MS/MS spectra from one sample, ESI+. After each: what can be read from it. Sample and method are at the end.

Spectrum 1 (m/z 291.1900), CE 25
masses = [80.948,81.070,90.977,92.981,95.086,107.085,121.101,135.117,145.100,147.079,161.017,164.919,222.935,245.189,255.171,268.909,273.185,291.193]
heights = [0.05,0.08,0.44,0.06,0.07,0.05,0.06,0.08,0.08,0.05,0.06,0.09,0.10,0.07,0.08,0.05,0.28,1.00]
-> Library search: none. No formula scored well. Low-mass fragments fit 135.117 C10H15+, 107.085 C8H11+, 95.086 C7H11+, 81.070 C6H9+. Elutes at 229 s.

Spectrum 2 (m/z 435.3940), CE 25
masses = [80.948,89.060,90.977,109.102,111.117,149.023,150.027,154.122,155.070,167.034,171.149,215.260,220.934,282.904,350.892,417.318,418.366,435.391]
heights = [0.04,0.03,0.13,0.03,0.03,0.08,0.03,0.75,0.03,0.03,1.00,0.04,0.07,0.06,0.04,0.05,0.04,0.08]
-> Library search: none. Tentative formulas, best first: C27H51N2O2+, score 0.89. The first would be C27H50N2O2 as [M+H]+. Assuming C27H51N2O2+: assigned ions: 171.149 C9H19N2O+, 154.122 C9H16NO+. Elutes at 232 s.

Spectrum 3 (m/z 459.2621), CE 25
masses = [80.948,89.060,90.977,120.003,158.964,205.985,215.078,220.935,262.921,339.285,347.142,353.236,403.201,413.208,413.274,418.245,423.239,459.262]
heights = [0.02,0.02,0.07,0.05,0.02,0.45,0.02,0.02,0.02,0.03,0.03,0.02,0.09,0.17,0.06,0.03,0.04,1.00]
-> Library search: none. No formula scored well. Precursor loses C4H8 to 403.201. Low-mass fragments fit 89.060 C4H9O2+. Elutes at 235 s.

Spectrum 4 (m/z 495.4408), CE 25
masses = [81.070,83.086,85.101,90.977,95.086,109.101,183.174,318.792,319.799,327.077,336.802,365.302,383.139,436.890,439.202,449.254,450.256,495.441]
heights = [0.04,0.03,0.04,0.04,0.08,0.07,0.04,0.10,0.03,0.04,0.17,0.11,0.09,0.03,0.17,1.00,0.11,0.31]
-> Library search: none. No formula scored well. Low-mass fragments fit 109.101 C8H13+, 95.086 C7H11+. The spectrum may be mixed. Elutes at 252 s.

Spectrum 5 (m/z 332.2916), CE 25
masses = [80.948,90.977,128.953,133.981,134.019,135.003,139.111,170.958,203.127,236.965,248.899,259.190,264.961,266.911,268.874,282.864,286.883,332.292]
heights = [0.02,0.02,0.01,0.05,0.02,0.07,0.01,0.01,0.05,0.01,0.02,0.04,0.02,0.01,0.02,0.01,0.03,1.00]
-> Composition C20H39NNaO+; not identified further. This ion alone may not settle the call. Elutes at 262 s.

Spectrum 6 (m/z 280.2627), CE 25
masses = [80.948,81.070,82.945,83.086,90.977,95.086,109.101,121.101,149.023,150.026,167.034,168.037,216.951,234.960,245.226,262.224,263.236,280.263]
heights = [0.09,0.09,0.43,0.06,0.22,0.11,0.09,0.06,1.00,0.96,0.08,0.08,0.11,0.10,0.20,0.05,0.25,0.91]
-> Composition C18H34NO+; not identified further. This scan alone may not settle the call. Much of the strong signal is not assigned to this ion. Elutes at 277 s.

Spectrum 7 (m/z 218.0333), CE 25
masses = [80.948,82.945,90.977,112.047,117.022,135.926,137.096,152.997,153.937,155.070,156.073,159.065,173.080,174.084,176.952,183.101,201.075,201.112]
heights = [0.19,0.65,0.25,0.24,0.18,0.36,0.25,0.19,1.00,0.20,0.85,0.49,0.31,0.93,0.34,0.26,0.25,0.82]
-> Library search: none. No formula scored well. Low-mass fragments fit 155.070 C8H11O3+. Elutes at 282 s.

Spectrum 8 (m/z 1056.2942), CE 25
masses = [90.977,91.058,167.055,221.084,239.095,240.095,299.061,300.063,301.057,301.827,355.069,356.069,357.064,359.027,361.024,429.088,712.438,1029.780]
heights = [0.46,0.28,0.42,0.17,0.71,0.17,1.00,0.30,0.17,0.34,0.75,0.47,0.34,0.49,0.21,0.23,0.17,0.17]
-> Likely siloxane background ion. (p = 0.95). Elutes at 310 s.

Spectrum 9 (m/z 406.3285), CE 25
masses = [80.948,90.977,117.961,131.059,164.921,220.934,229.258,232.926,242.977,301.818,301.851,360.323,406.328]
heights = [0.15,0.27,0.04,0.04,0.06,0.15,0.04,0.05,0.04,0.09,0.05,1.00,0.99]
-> Tentative composition C23H45NNaO3+. This ion alone may not settle the call. (p = 0.89). Elutes at 331 s.
Peaks: m/z 406.328 C23H45NNaO3+ precursor; m/z 360.323 C22H43NNaO+ (CH2O2 lost)

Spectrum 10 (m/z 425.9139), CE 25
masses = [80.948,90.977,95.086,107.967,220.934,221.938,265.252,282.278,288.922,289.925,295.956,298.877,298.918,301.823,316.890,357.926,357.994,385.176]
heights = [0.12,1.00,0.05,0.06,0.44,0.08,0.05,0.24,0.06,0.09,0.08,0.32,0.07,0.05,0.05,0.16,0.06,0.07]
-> Likely inorganic or metal-containing ion. (p = 0.80). Elutes at 340 s.

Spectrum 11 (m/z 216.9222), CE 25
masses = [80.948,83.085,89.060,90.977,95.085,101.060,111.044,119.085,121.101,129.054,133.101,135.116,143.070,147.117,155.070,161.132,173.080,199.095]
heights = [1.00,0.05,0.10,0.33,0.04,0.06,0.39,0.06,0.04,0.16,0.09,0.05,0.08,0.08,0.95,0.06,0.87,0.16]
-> Reads as salt cluster ion (C2H2O4ClNa4+). (p = 0.97) The spectrum may be mixed. Elutes at 360 s.

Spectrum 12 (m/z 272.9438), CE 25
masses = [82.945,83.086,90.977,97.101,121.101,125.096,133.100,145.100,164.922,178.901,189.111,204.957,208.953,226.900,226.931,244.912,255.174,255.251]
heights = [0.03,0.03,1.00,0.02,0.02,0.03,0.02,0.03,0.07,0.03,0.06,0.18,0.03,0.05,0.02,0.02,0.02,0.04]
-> Likely inorganic or metal-containing ion. (p = 0.80). Elutes at 362 s.

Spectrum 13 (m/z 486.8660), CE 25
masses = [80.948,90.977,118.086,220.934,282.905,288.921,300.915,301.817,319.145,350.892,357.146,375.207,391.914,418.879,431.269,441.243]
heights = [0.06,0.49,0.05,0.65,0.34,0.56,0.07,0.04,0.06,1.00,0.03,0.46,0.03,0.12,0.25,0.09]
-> Likely inorganic or metal-containing ion. (p = 0.80). Elutes at 366 s.

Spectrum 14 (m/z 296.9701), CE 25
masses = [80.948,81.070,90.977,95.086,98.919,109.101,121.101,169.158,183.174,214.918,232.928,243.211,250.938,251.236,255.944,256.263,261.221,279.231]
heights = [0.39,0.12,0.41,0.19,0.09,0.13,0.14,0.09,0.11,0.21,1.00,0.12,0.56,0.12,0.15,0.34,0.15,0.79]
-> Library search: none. No formula scored well. Low-mass fragments fit 95.086 C7H11+, 81.070 C6H9+. The spectrum may be mixed. Elutes at 384 s.

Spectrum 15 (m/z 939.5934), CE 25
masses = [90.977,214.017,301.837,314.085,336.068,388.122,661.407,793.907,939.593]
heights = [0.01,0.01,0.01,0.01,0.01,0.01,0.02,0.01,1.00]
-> Tentative composition C56H84NaO10+. This ion alone may not settle the call. Elutes at 402 s.

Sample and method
Sample origin: Homo sapiens
Mass spectrometer: ABI Sciex 6600 TripleTOF
Strain: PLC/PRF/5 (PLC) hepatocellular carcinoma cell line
Genotype: circLARP2 knockout
Material: Cultured cells
Run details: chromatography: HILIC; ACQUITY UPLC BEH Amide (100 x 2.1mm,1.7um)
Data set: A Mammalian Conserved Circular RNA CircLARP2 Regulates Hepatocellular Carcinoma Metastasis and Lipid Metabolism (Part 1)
